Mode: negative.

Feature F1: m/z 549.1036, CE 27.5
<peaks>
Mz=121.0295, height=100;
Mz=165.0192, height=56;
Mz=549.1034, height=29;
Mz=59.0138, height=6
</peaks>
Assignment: [M-H]- of C28H22O12; a weak lead is O=C(O)c1ccc(C(=O)OCCOC(=O)c2ccc(C(=O)OCCOC(=O)c3ccc(C(=O)O)cc3)cc2)cc1 or something close to it. (p = 0.50).
Peaks: 59.0138 C2H3O2-; 121.0295 C7H5O2-; 165.0192 C8H5O4-; 549.1034 precursor
Structure candidates for C28H22O12 [M-H]-, most likely first: O=C(O)c1ccc(C(=O)OCCOC(=O)c2ccc(C(=O)OCCOC(=O)c3ccc(C(=O)O)cc3)cc2)cc1 0.38; other 0.62

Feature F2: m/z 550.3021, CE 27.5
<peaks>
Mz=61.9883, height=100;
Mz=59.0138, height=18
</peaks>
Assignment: Best ion formula, uncertain: C29H44NO9-. (p = 0.54).
Peaks: 59.0138 C2H3O2-

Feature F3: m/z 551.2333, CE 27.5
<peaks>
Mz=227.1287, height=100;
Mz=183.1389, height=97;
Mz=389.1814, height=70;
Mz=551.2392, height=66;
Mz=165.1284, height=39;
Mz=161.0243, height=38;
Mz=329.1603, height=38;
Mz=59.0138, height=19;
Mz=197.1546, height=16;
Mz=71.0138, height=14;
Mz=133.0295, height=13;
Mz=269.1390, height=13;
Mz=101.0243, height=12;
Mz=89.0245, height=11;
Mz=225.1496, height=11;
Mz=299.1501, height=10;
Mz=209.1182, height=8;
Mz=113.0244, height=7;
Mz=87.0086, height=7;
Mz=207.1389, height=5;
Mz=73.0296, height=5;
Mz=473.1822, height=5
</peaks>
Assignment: Neutral losses: C6H10O5 to 389.1814, C12H20O10 to 227.1287. Ranked ion formulas (unconfirmed): C24H39O14- (score 0.57, explains 98%). The first would be C23H38O12 as [M+HCOO]-. Under C24H39O14-: assigned ions: 389.1814 C18H29O9-, 329.1603 C16H25O7-, 299.1501 C15H23O6-, 269.1390 C14H21O5-, 227.1287 C12H19O4-, 225.1496 C13H21O3-, 209.1182 C12H17O3-, 207.1389 C13H19O2-, 197.1546 C12H21O2-, 183.1389 C11H19O2-, 165.1284 C11H17O-, 161.0243 C9H5O3-, 133.0295 C8H5O2-, 113.0244 C5H5O3-, 101.0243 C4H5O3-, 89.0245 C3H5O3-, 87.0086 C3H3O3-, 73.0296 C3H5O2-, 71.0138 C3H3O2-, 59.0138 C2H3O2-.

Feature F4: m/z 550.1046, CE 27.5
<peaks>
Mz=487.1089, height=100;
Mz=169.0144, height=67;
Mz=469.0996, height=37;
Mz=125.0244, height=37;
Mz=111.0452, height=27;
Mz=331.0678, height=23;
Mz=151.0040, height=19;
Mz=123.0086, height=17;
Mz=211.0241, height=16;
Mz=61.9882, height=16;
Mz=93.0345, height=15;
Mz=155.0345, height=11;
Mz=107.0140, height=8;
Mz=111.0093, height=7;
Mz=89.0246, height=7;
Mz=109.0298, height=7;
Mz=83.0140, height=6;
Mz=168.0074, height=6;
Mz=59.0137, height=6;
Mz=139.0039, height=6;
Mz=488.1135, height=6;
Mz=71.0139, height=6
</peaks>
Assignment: Low-mass fragments fit 125.0244 C6H5O3-, 111.0452 C6H7O2-, 111.0093 C5H3O3-, 109.0298 C6H5O2-, 93.0345 C6H5O-, 89.0246 C3H5O3-, 83.0140 C4H3O2-, 71.0139 C3H3O2-, 59.0137 C2H3O2-. Commonly read as 93.0345 (phenolate), though other structures fit.

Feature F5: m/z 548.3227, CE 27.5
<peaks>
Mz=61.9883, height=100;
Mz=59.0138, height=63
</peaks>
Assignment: Low-mass fragments fit 59.0138 C2H3O2-. Ranked ion formulas (unconfirmed): C30H46NO8- (score 0.82, explains 68%).

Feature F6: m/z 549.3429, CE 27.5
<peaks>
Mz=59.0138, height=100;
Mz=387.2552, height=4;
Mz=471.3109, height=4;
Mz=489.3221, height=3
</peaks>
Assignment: Best ion formula, uncertain: C31H49O8-. (p = 0.62).
Peaks: 59.0138 C2H3O2-; 387.2552 C24H35O4- loss of C7H14O4

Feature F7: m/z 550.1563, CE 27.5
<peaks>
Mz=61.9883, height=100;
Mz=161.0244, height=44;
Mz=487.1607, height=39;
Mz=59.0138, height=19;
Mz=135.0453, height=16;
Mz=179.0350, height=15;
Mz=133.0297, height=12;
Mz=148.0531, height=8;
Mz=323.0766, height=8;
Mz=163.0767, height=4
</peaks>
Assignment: Ranked ion formulas (unconfirmed): C25H28NO13- (score 0.84, explains 90%); C18H33NO16P- (score 0.10, explains 98%). Under C25H28NO13-: peaks explained: 179.0350 C9H7O4-, 163.0767 C10H11O2-, 161.0244 C9H5O3-, 135.0453 C8H7O2-, 133.0297 C8H5O2-, 59.0138 C2H3O2-.

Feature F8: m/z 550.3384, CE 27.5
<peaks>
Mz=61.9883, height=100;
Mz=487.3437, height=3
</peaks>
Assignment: Best ion formula, uncertain: C30H48NO8-. (p = 0.60).

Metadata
Source given for the study: Rosa multiflora
Mass spectrometer: Q Exactive
Dataset: Reference metabolome of Rosa multiflora, several tissues, redundant spectra removed
